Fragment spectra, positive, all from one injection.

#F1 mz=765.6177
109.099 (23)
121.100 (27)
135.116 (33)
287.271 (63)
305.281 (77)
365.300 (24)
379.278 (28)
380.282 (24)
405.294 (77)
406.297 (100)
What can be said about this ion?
By mass alone: 135.116 C10H15+, 121.100 C9H13+. Eluted at 10.8 min.

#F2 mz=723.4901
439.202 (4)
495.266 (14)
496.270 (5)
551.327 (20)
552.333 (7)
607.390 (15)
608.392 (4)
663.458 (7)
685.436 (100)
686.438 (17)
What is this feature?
Ion formula probably C41H72O8P+. The call may need more than this one scan. Some main peaks are unassigned, so the spectrum may be mixed. Eluted at 15.2 min.

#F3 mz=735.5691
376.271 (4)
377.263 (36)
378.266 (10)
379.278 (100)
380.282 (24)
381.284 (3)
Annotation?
Composition C42H80NaO8+; not identified further. A better scan would help confirm this. Eluted at 10.9 min.

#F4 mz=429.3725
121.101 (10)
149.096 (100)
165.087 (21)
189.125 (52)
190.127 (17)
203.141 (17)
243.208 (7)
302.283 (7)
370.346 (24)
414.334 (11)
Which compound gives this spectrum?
By mass alone: 149.096 C10H13O+, 121.101 C9H13+. Eluted at 7.6 min.

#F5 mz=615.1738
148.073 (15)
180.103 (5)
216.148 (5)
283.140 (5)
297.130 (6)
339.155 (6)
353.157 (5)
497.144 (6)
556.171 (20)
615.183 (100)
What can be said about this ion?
No annotation. Eluted at 5.0 min.

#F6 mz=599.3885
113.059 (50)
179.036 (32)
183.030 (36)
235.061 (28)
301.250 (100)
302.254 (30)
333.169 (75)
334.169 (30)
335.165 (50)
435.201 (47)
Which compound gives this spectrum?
Unassigned. Eluted at 10.7 min.

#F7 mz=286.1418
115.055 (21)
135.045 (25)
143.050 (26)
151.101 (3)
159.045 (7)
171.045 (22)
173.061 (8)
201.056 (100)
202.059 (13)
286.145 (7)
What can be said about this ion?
Composition C17H20NO3+; not identified further. A better scan would help confirm this. Eluted at 5.9 min.

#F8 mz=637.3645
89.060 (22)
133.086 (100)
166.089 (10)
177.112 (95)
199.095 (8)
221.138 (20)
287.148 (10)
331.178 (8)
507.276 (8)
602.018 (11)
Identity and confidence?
By mass alone: 133.086 C6H13O3+, 89.060 C4H9O2+. Eluted at 3.3 min.

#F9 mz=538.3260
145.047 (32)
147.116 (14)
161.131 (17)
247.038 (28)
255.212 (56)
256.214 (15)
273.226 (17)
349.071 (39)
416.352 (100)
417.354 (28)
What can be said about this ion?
By mass alone: 147.116 C11H15+. Eluted at 3.1 min.

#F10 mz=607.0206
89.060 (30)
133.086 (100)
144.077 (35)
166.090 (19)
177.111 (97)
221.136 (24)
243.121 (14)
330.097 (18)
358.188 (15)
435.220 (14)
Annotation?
By mass alone: 133.086 C6H13O3+, 89.060 C4H9O2+. Eluted at 3.8 min.

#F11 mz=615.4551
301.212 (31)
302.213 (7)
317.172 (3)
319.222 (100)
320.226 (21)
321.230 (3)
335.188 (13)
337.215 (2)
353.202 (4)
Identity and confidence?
Composition C36H64NaO6+; not identified further. Eluted at 7.6 min.

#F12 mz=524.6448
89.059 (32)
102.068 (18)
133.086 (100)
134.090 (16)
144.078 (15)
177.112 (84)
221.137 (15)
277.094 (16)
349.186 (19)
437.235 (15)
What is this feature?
By mass alone: 133.086 C6H13O3+, 89.059 C4H9O2+. Eluted at 3.6 min.

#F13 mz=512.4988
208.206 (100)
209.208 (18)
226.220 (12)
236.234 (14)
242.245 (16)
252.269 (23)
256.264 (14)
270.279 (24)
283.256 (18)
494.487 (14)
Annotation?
Tentative formulas, best first: C32H66NO3+ (32% of fragment height). Top candidate: [M+H]+ of C32H65NO3. Under C32H66NO3+: peaks explained: 270.279 C17H36NO+, 208.206 C14H26N+. Eluted at 15.6 min.

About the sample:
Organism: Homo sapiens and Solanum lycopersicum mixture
Acquired on: maXis
Sample: serum percent: 20; material: mixture of human serum (NIST SRM 1950), human fecal extracts and tomato seedling extract; extract: 70/30 methanol/water, SPE Oasis HLB
Data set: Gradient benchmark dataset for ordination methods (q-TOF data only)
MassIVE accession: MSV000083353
